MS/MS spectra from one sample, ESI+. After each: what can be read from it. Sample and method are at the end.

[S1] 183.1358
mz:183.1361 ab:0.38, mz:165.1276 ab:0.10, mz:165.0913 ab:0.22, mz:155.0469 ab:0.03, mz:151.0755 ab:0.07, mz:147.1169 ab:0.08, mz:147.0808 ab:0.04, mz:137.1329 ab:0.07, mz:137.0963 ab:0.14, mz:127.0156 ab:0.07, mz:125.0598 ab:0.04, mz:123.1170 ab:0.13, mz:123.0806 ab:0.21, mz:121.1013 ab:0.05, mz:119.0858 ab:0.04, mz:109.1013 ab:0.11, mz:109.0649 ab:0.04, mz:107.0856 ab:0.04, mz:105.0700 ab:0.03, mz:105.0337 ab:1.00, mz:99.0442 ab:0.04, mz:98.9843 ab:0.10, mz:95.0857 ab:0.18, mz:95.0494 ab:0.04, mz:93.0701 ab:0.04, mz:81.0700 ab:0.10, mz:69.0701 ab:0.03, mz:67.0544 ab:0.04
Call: Ion formula C9H20NaO2+; adduct and structure open. This ion alone may not settle the call. Some main peaks are unassigned, so the spectrum may be mixed. Eluted at 14.5 min.

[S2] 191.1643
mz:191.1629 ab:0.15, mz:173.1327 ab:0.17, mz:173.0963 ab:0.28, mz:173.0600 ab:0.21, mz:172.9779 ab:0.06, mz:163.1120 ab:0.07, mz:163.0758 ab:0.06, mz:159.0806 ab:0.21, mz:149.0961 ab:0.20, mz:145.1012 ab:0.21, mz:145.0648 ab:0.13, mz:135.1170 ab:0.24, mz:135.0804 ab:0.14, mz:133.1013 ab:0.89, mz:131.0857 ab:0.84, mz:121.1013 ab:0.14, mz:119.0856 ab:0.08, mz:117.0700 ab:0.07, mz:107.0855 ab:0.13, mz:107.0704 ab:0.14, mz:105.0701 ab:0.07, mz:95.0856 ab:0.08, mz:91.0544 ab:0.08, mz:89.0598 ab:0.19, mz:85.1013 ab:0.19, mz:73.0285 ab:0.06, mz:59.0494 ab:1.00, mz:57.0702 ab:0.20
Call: Likely formula C10H22O3 ([M+H]+, ion C10H23O3+). Eluted at 14.5 min.

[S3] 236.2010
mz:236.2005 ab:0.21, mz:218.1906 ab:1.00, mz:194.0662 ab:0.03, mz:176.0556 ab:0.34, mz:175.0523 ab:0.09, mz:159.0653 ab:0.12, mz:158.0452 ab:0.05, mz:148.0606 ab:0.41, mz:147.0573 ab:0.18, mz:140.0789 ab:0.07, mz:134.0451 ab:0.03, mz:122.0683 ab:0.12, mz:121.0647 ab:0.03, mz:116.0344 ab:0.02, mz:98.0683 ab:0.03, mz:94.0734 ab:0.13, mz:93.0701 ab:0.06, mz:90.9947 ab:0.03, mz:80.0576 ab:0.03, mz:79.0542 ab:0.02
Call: Likely formula C15H25NO ([M+H]+, ion C15H26NO+). Eluted at 14.6 min.

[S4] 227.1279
mz:227.1279 ab:1.00 "C12H19O4+ precursor", mz:209.1539 ab:0.09, mz:192.1102 ab:0.19, mz:191.1433 ab:0.08, mz:189.1123 ab:0.20 "C9H17O4+ (C3H2 lost)", mz:173.1329 ab:0.05, mz:167.1069 ab:0.03 "C10H15O2+ (C2H4O2 lost)", mz:153.0912 ab:0.07 "C9H13O2+ (C3H6O2 lost)", mz:151.1120 ab:0.03 "C10H15O+ (C2H4O3 lost)", mz:149.1327 ab:0.07 "C11H17+ (CH2O4 lost)", mz:149.0963 ab:0.04 "C10H13O+ (C2H6O3 lost)", mz:135.1170 ab:0.03 "C10H15+ (C2H4O4 lost)", mz:135.0806 ab:0.04 "C9H11O+ (C3H8O3 lost)", mz:133.1013 ab:0.07 "C10H13+ (C2H6O4 lost)", mz:127.1118 ab:0.05 "C8H15O+", mz:125.0962 ab:0.23 "C8H13O+", mz:123.0806 ab:0.04 "C8H11O+", mz:121.1013 ab:0.05, mz:109.1013 ab:0.17 "C8H13+", mz:107.0856 ab:0.08 "C8H11+", mz:97.1012 ab:0.13 "C7H13+", mz:95.0857 ab:0.03 "C7H11+", mz:95.0492 ab:0.03 "C6H7O+", mz:93.0701 ab:0.05 "C7H9+", mz:83.0856 ab:0.05 "C6H11+", mz:81.0699 ab:0.03 "C6H9+", mz:69.0700 ab:0.04 "C5H9+", mz:67.0544 ab:0.04 "C5H7+"
Call: Likely formula C12H18O4 ([M+H]+, ion C12H19O4+). (p = 0.73). Eluted at 14.6 min.

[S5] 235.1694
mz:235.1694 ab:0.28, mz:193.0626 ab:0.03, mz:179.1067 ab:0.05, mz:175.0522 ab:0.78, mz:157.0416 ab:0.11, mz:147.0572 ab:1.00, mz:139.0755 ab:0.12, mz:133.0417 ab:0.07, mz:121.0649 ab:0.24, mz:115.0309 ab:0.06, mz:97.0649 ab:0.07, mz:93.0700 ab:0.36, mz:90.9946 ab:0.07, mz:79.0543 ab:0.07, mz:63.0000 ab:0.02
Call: Best ion formula, uncertain: C15H23O2+. Some main peaks are unassigned, so the spectrum may be mixed. Eluted at 14.6 min.

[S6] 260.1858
mz:243.1592 ab:0.37 "C13H23O4+ (NH3 lost)", mz:225.1488 ab:0.31 "C13H21O3+ (H2O + NH3 lost)", mz:225.1120 ab:0.16, mz:211.0967 ab:1.00, mz:207.1383 ab:0.32 "C13H19O2+ (2 H2O + NH3 lost)", mz:204.1312 ab:0.46, mz:203.1279 ab:0.12 "C10H19O4+ (C3H7N lost)", mz:193.0864 ab:0.25, mz:190.1156 ab:0.40, mz:189.1122 ab:0.20 "C9H17O4+ (C4H9N lost)", mz:175.0756 ab:0.09, mz:165.1276 ab:0.15 "C11H17O+ (C2H9NO3 lost)", mz:165.0912 ab:0.58 "C10H13O2+ (C3H13NO2 lost)", mz:157.1225 ab:0.12 "C9H17O2+", mz:154.0945 ab:0.10, mz:151.1116 ab:0.11 "C10H15O+", mz:147.0805 ab:0.12 "C10H11O+", mz:133.1011 ab:0.10 "C10H13+", mz:126.0996 ab:0.58, mz:125.0963 ab:0.40 "C8H13O+", mz:115.0388 ab:0.11 "C5H7O3+", mz:111.1169 ab:0.37 "C8H15+", mz:109.1011 ab:0.11 "C8H13+", mz:108.0888 ab:0.10, mz:107.0857 ab:0.14 "C8H11+", mz:99.0441 ab:0.11 "C5H7O2+", mz:98.1046 ab:0.31, mz:97.1013 ab:0.27 "C7H13+"
Call: Likely formula C13H22O4 ([M+NH4]+, ion C13H26NO4+). (p = 0.79). Eluted at 14.6 min.

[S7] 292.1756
mz:292.1726 ab:0.12 "C13H26NO6+ precursor", mz:274.2162 ab:0.08, mz:274.1808 ab:0.10, mz:274.1436 ab:0.13, mz:248.1665 ab:0.08, mz:246.1857 ab:0.17, mz:246.1482 ab:0.08, mz:232.0965 ab:0.09, mz:230.1541 ab:0.12, mz:229.1440 ab:0.77 "C12H21O4+ (CH5NO2 lost)", mz:225.1123 ab:0.14 "C12H17O4+ (CH9NO2 lost)", mz:218.8331 ab:0.10, mz:218.8224 ab:0.10, mz:215.1281 ab:0.83 "C11H19O4+ (C2H7NO2 lost)", mz:203.1282 ab:0.32 "C10H19O4+ (C3H7NO2 lost)", mz:197.1176 ab:1.00 "C11H17O3+ (C2H9NO3 lost)", mz:183.1018 ab:0.10 "C10H15O3+", mz:179.1066 ab:0.20 "C11H15O2+", mz:153.0913 ab:0.15 "C9H13O2+", mz:151.1116 ab:0.08 "C10H15O+", mz:143.1341 ab:0.07, mz:135.1191 ab:0.07, mz:133.1012 ab:0.12 "C10H13+", mz:125.0963 ab:0.09 "C8H13O+", mz:101.0599 ab:0.09 "C5H9O2+", mz:80.1124 ab:0.06
Call: Likely formula C13H22O6 ([M+NH4]+, ion C13H26NO6+). (p = 0.83). Eluted at 14.7 min.

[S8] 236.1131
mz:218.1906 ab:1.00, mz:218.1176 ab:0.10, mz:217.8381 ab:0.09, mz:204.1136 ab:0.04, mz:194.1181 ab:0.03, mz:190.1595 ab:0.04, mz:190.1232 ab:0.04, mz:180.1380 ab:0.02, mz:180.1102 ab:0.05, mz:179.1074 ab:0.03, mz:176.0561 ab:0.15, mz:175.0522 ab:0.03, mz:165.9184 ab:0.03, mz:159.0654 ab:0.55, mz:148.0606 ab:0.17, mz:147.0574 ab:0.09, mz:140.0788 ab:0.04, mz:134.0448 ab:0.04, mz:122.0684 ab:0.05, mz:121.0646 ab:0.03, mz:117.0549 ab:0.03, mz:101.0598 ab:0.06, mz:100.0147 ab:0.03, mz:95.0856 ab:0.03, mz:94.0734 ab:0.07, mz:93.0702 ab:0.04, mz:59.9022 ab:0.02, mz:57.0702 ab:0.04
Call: Ion formula C9H18NO6+; adduct and structure open. A better scan would help confirm this. Eluted at 14.7 min.

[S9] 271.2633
mz:271.2634 ab:1.00 "C17H35O2+ precursor", mz:253.1442 ab:0.11, mz:239.0905 ab:0.08, mz:229.2169 ab:0.41 "C14H29O2+ (C3H6 lost)", mz:207.1384 ab:0.08, mz:173.1328 ab:0.09, mz:153.0912 ab:0.12, mz:151.1114 ab:0.07, mz:145.1015 ab:0.07, mz:139.1116 ab:0.08 "C9H15O+", mz:135.1172 ab:0.09 "C10H15+", mz:133.1014 ab:0.12, mz:131.0856 ab:0.08, mz:125.0961 ab:0.09 "C8H13O+", mz:119.0856 ab:0.07, mz:117.0911 ab:0.13 "C6H13O2+", mz:115.1233 ab:0.33, mz:113.0597 ab:0.09, mz:107.0856 ab:0.08 "C8H11+", mz:103.0756 ab:0.16 "C5H11O2+", mz:97.0647 ab:0.12 "C6H9O+", mz:95.0857 ab:0.16 "C7H11+", mz:89.0598 ab:0.09, mz:85.1013 ab:0.11 "C6H13+", mz:83.0858 ab:0.08 "C6H11+", mz:71.0856 ab:0.21 "C5H11+", mz:57.0702 ab:0.21 "C4H9+", mz:55.0546 ab:0.08 "C4H7+"
Call: Likely formula C17H34O2 ([M+H]+, ion C17H35O2+). (p = 1.00). Eluted at 14.7 min.
Possible structures for C17H34O2 [M+H]+ (probability): FA 17:0, CCCCCCCCCCCCCCCCC(=O)O 0.16; Isopropyl myristate, CCCCCCCCCCCCCC(=O)OC(C)C 0.11; Propyl tetradecanoate, CCCCCCCCCCCCCC(=O)OCCC 0.06; 9,14-dimethylpentadecanoic acid, CC(C)CCCCC(C)CCCCCCCC(=O)O 0.04; none of these 0.63

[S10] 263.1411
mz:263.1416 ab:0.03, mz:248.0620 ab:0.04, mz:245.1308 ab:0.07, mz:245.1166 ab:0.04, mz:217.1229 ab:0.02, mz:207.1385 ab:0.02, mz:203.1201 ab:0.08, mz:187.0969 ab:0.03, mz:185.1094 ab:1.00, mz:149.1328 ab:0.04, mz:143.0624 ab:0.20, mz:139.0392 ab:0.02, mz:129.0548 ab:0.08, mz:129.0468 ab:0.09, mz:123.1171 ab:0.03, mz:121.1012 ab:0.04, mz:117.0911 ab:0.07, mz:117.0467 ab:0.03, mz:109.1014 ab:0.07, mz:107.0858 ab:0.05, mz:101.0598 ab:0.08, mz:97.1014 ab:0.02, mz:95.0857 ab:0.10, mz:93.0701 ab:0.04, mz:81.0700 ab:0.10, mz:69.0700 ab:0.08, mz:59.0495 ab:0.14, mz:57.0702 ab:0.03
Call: By mass alone: 129.0548 C6H9O3+, 117.0911 C6H13O2+, 109.1014 C8H13+, 101.0598 C5H9O2+, 95.0857 C7H11+, 81.0700 C6H9+, 69.0700 C5H9+, 59.0495 C3H7O+. Ranked ion formulas (unconfirmed): C12H24O4P+ (score 0.23, explains 94%). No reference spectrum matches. Eluted at 14.7 min.

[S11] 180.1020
mz:180.1022 ab:1.00 "C10H14NO2+ precursor", mz:165.0787 ab:0.01, mz:163.1331 ab:0.10, mz:163.0756 ab:0.05 "C10H11O2+ (NH3 lost)", mz:162.0997 ab:0.01, mz:162.0916 ab:0.03 "C10H12NO+ (H2O lost)", mz:152.1073 ab:0.03 "C9H14NO+ (CO lost)", mz:138.0916 ab:0.25 "C8H12NO+ (C2H2O lost)", mz:135.0805 ab:0.02 "C9H11O+ (CH3NO lost)", mz:123.0680 ab:0.01, mz:121.0650 ab:0.01 "C8H9O+ (C2H5NO lost)", mz:120.0890 ab:0.01, mz:120.0810 ab:0.02 "C8H10N+ (C2H4O2 lost)", mz:107.0704 ab:0.11, mz:101.0962 ab:0.06, mz:97.1013 ab:0.01, mz:93.0697 ab:0.01, mz:89.0598 ab:0.11, mz:83.0857 ab:0.02 "C6H11+ (C4H3NO2 lost)", mz:59.0494 ab:0.01, mz:57.0702 ab:0.02 "C4H9+", mz:55.0546 ab:0.01 "C4H7+"
Call: Likely formula C10H13NO2 ([M+H]+, ion C10H14NO2+). (p = 0.81). Eluted at 14.7 min.

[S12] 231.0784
mz:231.0785 ab:1.00 "C12H16KO2+ precursor", mz:213.1277 ab:0.32, mz:213.0678 ab:0.34 "C12H14KO+ (H2O lost)", mz:199.0965 ab:0.05, mz:195.1175 ab:0.11, mz:195.0574 ab:0.05 "C12H12K+ (2 H2O lost)", mz:185.1324 ab:0.07, mz:185.0728 ab:0.07 "C11H14K+ (CH2O2 lost)", mz:181.1225 ab:0.06, mz:177.0914 ab:0.15 "C11H13O2+ (CH3K lost)", mz:169.0782 ab:0.28, mz:167.0704 ab:0.30, mz:163.1117 ab:0.06 "C11H15O+ (CHKO lost)", mz:157.0862 ab:0.07, mz:155.0703 ab:0.07, mz:149.0962 ab:0.09 "C10H13O+ (C2H3KO lost)", mz:139.0756 ab:0.24 "C8H11O2+ (C4H5K lost)", mz:135.0805 ab:0.06 "C9H11O+ (C3H5KO lost)", mz:133.1014 ab:0.13 "C10H13+ (C2H3KO2 lost)", mz:121.1014 ab:0.07, mz:119.0340 ab:0.07, mz:111.0806 ab:0.16 "C7H11O+", mz:107.0857 ab:0.13 "C8H11+", mz:101.0235 ab:0.15, mz:95.0856 ab:0.05 "C7H11+", mz:93.0700 ab:0.07 "C7H9+", mz:69.0336 ab:0.05 "C4H5O+", mz:57.0702 ab:0.07 "C4H9+"
Call: Best ion formula, uncertain: C12H16KO2+. This ion alone may not settle the call. (p = 0.50). Eluted at 14.7 min.

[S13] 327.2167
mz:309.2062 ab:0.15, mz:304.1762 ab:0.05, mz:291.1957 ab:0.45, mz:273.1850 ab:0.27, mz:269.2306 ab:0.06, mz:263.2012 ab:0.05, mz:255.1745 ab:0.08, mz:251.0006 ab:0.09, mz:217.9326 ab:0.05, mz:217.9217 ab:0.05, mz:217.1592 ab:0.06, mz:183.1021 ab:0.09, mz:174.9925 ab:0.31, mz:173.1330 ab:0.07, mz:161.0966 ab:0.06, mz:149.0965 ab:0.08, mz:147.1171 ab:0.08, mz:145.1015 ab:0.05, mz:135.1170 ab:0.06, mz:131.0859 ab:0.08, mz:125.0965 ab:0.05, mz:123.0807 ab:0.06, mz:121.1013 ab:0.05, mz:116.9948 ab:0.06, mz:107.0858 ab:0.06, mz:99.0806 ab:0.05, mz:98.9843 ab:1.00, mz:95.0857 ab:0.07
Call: Best ion formula, uncertain: C18H31O5+. The call may need more than this one scan. Eluted at 14.7 min.

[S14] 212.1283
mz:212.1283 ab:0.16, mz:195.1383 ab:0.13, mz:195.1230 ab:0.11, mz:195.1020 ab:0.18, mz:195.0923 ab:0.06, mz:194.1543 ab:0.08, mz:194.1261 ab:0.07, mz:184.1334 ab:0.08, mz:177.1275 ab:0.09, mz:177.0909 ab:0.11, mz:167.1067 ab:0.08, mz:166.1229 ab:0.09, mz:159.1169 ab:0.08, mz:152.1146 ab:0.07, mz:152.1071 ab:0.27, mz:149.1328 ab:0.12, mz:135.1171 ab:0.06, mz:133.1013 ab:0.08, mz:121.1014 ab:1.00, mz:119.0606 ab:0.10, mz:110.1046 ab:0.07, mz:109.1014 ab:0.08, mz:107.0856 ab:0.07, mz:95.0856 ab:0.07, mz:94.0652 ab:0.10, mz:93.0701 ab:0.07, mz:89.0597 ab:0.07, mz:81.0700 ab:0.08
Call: Precursor loses NH3 to 195.1020, H2O + NH3 to 177.0909, C2H4O2 to 152.1071. Ranked ion formulas (unconfirmed): C11H18NO3+ (score 0.90, explains 70%). Top candidate: [M+H]+ of C11H17NO3. Under C11H18NO3+: main product ions: 195.1020 C11H15O3+, 184.1334 C10H18NO2+, 177.0909 C11H13O2+, 167.1067 C10H15O2+, 166.1229 C10H16NO+, 152.1071 C9H14NO+, 135.1171 C10H15+, 133.1013 C10H13+, 109.1014 C8H13+, 107.0856 C8H11+, 95.0856 C7H11+, 94.0652 C6H8N+, 93.0701 C7H9+, 81.0700 C6H9+. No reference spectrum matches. Eluted at 14.8 min.

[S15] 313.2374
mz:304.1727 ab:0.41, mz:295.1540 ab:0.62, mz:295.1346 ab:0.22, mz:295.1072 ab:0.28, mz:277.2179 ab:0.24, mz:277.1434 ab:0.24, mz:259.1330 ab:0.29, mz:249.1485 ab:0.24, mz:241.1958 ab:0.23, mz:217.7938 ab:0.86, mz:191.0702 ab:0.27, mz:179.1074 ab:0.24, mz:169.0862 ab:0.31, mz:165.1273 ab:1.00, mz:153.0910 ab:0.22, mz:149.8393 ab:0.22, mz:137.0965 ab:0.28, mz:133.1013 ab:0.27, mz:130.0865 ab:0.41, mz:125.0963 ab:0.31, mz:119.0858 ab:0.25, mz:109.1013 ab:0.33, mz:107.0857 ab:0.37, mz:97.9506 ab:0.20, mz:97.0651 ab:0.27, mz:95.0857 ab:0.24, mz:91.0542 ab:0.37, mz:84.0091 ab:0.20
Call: Best ion formula, uncertain: C18H33O4+. Eluted at 14.8 min.

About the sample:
Listed for the study as a whole: Synechococcus, environmental samples
Acquired on: Q Exactive HF
Preparation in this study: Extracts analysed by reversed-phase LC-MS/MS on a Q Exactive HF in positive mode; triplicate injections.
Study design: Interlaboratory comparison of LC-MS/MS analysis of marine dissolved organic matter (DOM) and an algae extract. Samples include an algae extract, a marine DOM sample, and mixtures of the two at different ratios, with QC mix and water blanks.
Method: positive mode LC-MS/MS, Q Exactive HF
Material: algae extract
Project: DOM Interlab-LCMS 2021 - Lab24
Tags: InterLab Study, DOM
Repository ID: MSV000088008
